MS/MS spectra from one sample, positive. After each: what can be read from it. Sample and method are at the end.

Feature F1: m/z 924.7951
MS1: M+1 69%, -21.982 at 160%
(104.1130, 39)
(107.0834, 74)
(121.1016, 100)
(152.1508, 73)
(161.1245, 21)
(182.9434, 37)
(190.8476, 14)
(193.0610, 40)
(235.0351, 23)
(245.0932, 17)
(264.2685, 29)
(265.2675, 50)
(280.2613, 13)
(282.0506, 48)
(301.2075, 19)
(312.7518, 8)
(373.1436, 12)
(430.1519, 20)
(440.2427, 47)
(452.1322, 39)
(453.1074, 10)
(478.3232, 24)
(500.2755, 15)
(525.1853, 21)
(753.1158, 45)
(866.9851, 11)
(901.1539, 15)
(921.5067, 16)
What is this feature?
Best ion formula, uncertain: C59H106NO6+. A better scan would help confirm this. Some main peaks are unassigned, so the spectrum may be mixed. It comes off at 14.5 min. Energy setting: 72.

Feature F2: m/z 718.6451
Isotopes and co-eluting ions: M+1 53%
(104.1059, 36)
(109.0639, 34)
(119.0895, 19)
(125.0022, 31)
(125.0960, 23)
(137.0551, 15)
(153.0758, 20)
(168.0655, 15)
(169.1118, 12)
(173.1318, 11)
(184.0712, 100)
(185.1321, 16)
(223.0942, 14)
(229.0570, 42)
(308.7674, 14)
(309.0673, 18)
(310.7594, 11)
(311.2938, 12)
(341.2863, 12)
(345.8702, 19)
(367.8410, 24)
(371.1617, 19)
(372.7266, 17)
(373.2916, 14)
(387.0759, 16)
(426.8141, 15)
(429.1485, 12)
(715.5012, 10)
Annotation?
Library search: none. No formula scored well. Small ions: 173.1318 C13H17+, 125.0960 C8H13O+, 104.1059 C5H14NO+. Commonly read as 104.1059 (choline), though other structures fit. It comes off at 14.6 min. Energy setting: 55.

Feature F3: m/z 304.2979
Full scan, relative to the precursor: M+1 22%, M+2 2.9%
(100.9290, 3)
(119.0819, 3)
(128.9849, 3)
(135.1085, 9)
(137.1317, 3) [C10H17+]
(139.0759, 2)
(145.0993, 5)
(154.9790, 7)
(165.0560, 3)
(166.0822, 2)
(167.9139, 3)
(176.0705, 2)
(209.0727, 3)
(209.8893, 3)
(212.2367, 63) [C14H30N+ loss of C7H8]
(213.2390, 9)
(214.0724, 3)
(219.1249, 5)
(226.1779, 5)
(229.0559, 5)
(234.0756, 5)
(244.1510, 4)
(246.1078, 3)
(258.1912, 5)
(272.0889, 5)
(273.1011, 6)
(274.2115, 3)
(304.2981, 100) [precursor]
Identity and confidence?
Tentatively Benzododecinium, CCCCCCCCCCCC[N+](C)(C)Cc1ccccc1 or a related isomer (C21H38N, [M]+). Class: Benzene and substituted derivatives. (p = 0.50). It comes off at 14.6 min. Energy setting: 22.
Chance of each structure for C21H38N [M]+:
- Benzododecinium, CCCCCCCCCCCC[N+](C)(C)Cc1ccccc1 0.50
- other 0.50

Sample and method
Sample origin: Homo sapiens
Instrument: Agilent 6550 QTOF
Method: RPLC positive mode
Material: follicular fluid
Sample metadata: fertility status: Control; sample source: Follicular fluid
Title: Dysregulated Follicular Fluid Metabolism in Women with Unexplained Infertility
